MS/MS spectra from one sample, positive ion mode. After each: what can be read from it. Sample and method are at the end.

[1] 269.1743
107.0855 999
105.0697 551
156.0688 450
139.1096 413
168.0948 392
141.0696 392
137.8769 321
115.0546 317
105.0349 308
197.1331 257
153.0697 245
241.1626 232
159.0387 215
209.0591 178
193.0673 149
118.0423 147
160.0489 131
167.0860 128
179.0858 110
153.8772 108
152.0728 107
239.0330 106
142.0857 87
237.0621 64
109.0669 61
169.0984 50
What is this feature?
Best ion formula, uncertain: C15H25O4+. tR 9.4 min.

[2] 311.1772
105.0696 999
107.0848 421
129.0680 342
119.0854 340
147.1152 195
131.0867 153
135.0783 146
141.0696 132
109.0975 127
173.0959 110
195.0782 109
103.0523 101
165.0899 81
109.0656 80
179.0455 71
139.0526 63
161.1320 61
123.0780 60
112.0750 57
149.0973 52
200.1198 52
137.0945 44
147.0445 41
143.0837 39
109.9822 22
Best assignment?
Low-mass fragments fit 161.1320 C12H17+, 141.0696 C11H9+, 119.0854 C9H11+, 112.0750 C6H10NO+, 107.0848 C8H11+, 105.0696 C8H9+. Formula: undetermined. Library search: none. tR 9.7 min.

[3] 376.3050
109.1010 999 C8H13+
107.0848 403 C8H11+
125.0952 196 C8H13O+
133.1006 186
135.0822 161
105.0694 152 C8H9+
119.0841 135 C9H11+
131.0823 114
209.1245 111
117.0701 110 C9H9+
108.0888 106
312.2556 98
179.0903 95 C7H15O5+ loss of C13H27N
163.9903 93
121.1003 83
151.1135 71
109.0634 66 C7H9O+
126.0541 63
206.1160 61
149.0932 52
135.1223 51
186.9182 49
162.0084 48
155.1046 45
149.0801 45 C6H13O4+
137.0445 44 C4H9O5+
105.0301 43
201.1604 39
What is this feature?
Best ion formula, uncertain: C20H42NO5+. tR 9.6 min.

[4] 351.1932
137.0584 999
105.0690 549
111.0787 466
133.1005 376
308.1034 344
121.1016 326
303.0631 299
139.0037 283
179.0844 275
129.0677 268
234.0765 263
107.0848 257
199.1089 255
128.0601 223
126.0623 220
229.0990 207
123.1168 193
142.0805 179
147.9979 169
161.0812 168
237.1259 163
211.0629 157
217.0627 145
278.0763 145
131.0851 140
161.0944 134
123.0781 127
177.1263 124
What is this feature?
Low-mass fragments fit 161.0812 C8H9N4+, 131.0851 C10H11+, 123.1168 C9H15+, 107.0848 C8H11+, 105.0690 C8H9+. Formula: undetermined. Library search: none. tR 9.5 min.

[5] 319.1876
105.0694 999 C8H9+
107.0851 450 C8H11+
156.0922 309 C12H12+•
157.1045 290
119.0838 258
109.0290 233
142.0733 232
203.1438 203
143.0829 196
206.1061 177
133.1005 172
131.0820 170
134.9887 169
217.0984 166
161.1295 160
109.9804 160
133.0486 155 C5H9O4+ loss of C12H19Na
239.1089 145
205.1198 124 C11H18NaO2+ loss of C6H10O2
243.0774 120
135.0781 107 C7H12NaO+ loss of C10H16O3
121.1027 105
190.0624 91
163.1148 71
147.1316 37
Best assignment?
Best ion formula, uncertain: C17H28NaO4+. tR 9.7 min.

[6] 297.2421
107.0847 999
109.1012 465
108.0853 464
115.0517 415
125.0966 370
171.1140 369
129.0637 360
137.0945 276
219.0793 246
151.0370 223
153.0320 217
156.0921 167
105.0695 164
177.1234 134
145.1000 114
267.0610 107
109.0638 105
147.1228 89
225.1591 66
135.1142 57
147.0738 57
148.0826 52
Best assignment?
Likely formula C18H32O3 ([M+H]+, ion C18H33O3+). tR 9.5 min.

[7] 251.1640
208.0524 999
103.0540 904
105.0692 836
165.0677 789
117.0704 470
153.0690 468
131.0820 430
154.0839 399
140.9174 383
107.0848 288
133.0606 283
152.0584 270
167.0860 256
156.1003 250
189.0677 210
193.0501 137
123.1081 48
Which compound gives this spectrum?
Low-mass fragments fit 107.0848 C8H11+, 105.0692 C8H9+, 103.0540 C8H7+. Formula: undetermined. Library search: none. tR 9.3 min.

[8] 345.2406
105.0700 999 C8H9+
119.0846 408 C9H11+
133.1008 388
107.0851 251 C8H11+
111.0790 225 C7H11O+
143.0848 173 C11H11+
122.0719 160 C8H10O+•
121.0659 149
103.0551 133
142.0748 115
147.1158 110 C11H15+ loss of C11H18O3
145.1014 102 C11H13+
135.0805 100 C9H11O+
109.0631 92
117.0704 92
183.1169 91 C14H15+ loss of C8H18O3
129.0704 88
159.1148 84
173.1325 77 C13H17+ loss of C9H16O3
112.9889 77
179.0825 74
191.1028 72
157.1009 72 C12H13+ loss of C10H20O3
213.1609 71
120.0554 70
168.0678 70
207.1151 68
102.9937 66
What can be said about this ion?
Best ion formula, uncertain: C22H33O3+. tR 9.6 min.

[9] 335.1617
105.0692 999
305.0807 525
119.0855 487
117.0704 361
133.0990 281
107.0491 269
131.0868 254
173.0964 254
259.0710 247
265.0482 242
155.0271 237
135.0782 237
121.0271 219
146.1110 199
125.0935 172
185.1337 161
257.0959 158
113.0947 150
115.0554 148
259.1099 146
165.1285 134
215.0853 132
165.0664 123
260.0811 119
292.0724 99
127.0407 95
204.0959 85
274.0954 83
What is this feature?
Low-mass fragments fit 119.0855 C9H11+, 107.0491 C7H7O+, 105.0692 C8H9+. Formula: undetermined. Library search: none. tR 9.8 min.

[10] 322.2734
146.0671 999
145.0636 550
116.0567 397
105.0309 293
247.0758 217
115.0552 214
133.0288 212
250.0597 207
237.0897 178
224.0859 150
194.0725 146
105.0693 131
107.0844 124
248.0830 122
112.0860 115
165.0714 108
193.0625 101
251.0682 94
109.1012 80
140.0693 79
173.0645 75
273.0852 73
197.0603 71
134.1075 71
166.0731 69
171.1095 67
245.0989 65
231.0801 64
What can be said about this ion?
The ion is C20H36NO2+. Much of the strong signal is not assigned to this ion. tR 9.8 min.

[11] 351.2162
137.0592 999 C8H9O2+
105.0697 240 C8H9+
107.0854 191 C8H11+
119.0854 182 C9H11+
109.0639 151 C7H9O+
131.0856 68 C10H11+
121.1004 59
161.0977 59
199.1474 54 C15H19+ loss of C5H12O5
111.0440 51 C6H7O2+
149.0944 47 C10H13O+
145.1018 43
113.0950 42 C7H13O+
157.1006 41 C12H13+ loss of C8H18O5
199.0745 40
143.0854 40 C11H11+
125.0586 39
151.0740 37
135.1182 36
185.1293 35
205.0985 35
133.0607 34
121.0651 31
133.0983 30
147.1157 30
141.0739 30
135.0428 28
142.0775 26
Identity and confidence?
Likely formula C20H30O5 ([M+H]+, ion C20H31O5+). tR 9.7 min.

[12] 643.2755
625.2637 999 C35H37N4O7+ loss of H2O
643.2746 847 precursor
593.2371 789 C34H33N4O6+ loss of CH6O2
565.2462 786
519.2385 340
611.2506 321
293.0779 300 C16H11N3O3+•
584.2576 300
583.2576 276
549.2508 261
119.0859 238 C9H11+
556.2636 235
547.2293 219
537.2424 210 C29H35N3O7+•
163.1104 205 C11H15O+
323.0865 201 C14H15N2O7+
489.2231 196
229.0875 180 C17H11N+•
493.2228 177
163.0750 175 C10H11O2+
491.2043 171
109.1016 160 C8H13+
119.0510 157
505.2206 156
136.0830 150
297.1646 139 C11H25N2O7+
509.2123 139 C27H31N3O7+•
523.2319 138
Best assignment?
Likely formula C35H38N4O8 ([M+H]+, ion C35H39N4O8+). tR 9.4 min.
Possible structures for C35H38N4O8 [M+H]+ (probability): Ep-PxB-6, C=CC1=C(C)C(=Cc2[nH]c(C3c4[nH]c(Cc5[nH]c(C=O)c(C)c5CCO)c(C)c4C(=O)C3C(=O)OC)c(CCC(=O)O)c2C)NC1=O, p=8% | COC(=O)C1C(=O)C2=C(C)c3cc4nc(cc5[nH]c(cc6[nH]c(c1c2n3)C(CCC(=O)O)C6C)c(C)c5C(C)O)C(C)C4CC(=O)O (in silico), p=4% | none of these, p=88%

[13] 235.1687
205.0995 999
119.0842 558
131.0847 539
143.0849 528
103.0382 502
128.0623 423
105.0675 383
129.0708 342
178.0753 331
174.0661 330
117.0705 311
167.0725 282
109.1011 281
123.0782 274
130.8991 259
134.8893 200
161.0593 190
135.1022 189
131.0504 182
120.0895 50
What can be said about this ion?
Best ion formula, uncertain: C15H23O2+. Much of the strong signal is not assigned to this ion. tR 9.6 min.

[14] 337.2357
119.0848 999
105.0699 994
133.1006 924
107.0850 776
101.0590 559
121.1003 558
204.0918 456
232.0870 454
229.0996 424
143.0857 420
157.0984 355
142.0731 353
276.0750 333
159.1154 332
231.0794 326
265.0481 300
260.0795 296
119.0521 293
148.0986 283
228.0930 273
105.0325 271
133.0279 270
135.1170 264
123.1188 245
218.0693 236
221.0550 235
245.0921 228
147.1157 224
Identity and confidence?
The ion is C20H33O4+. Much of the strong signal is not assigned to this ion. tR 9.6 min.

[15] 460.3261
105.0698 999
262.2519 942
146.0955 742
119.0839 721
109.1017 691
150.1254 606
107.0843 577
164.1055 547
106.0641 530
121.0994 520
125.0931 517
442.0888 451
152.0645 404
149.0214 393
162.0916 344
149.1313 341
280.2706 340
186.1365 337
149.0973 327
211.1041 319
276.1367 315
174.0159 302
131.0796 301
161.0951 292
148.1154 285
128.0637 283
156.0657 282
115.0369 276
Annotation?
Best ion formula, uncertain: C24H46NO7+. tR 9.5 min.

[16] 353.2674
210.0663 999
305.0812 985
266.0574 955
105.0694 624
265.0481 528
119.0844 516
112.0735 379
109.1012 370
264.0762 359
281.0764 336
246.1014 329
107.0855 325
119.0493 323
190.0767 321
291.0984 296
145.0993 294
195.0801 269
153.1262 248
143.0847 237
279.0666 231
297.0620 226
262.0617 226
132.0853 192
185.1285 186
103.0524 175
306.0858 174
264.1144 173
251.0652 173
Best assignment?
Best ion formula, uncertain: C21H37O4+. Much of the strong signal is not assigned to this ion. tR 9.5 min.

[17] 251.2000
107.0851 999 C8H11+ loss of C8H16O2
119.0846 687 C9H11+ loss of C7H16O2
105.0695 598 C8H9+ loss of C8H18O2
123.0790 519 C8H11O+ loss of C8H16O
135.0782 490
121.1020 367
117.0693 301 C9H9+ loss of C7H18O2
107.0492 265 C7H7O+ loss of C9H20O
109.0650 262 C7H9O+ loss of C9H18O
119.0165 247
129.0674 202
111.0781 153
109.1019 151
221.1412 129
165.0677 123
189.0723 121
105.0340 96
116.0589 96
145.1016 93
173.1282 87
135.1183 77
166.0775 75
103.0558 74
135.8708 73
147.0783 70
131.0860 67
139.0770 65
108.0565 59
Annotation?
Likely formula C16H26O2 ([M+H]+, ion C16H27O2+). tR 9.7 min.

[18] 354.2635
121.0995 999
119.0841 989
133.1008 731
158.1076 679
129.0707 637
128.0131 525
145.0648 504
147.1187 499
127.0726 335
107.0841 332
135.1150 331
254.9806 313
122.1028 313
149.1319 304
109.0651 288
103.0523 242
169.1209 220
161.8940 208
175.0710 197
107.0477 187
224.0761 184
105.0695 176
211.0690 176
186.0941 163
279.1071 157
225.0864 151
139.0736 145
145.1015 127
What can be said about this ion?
Best ion formula, uncertain: C20H36NO4+. tR 9.6 min.

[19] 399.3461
111.0432 999 C6H7O2+
101.0588 846 C5H9O2+
191.1039 235
123.0781 177
105.0691 170 C8H9+
107.0847 167 C8H11+
117.0685 164 C9H9+
109.0616 155
121.0626 151
157.1001 134 C12H13+
279.0596 112
131.0842 95 C10H11+
133.0923 91
146.1029 89
198.1003 88
170.1025 87
132.0892 85
244.1298 84
185.1332 84
133.0646 80 C9H9O+
221.1309 79
149.0973 78
109.1032 71
116.0628 70
260.1516 69
189.1293 64
139.9550 60
180.1390 56
Annotation?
Likely formula C24H46O4 ([M+H]+, ion C24H47O4+). tR 9.5 min.

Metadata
Species: Oldenlandia diffusa
Instrument: 6545 Q-TOF LC/MS
Preparation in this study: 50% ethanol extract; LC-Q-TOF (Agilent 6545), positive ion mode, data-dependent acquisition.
This injection: material: herbal medicine (traditional Chinese medicine) extract; extract: 50% ethanol
Dataset: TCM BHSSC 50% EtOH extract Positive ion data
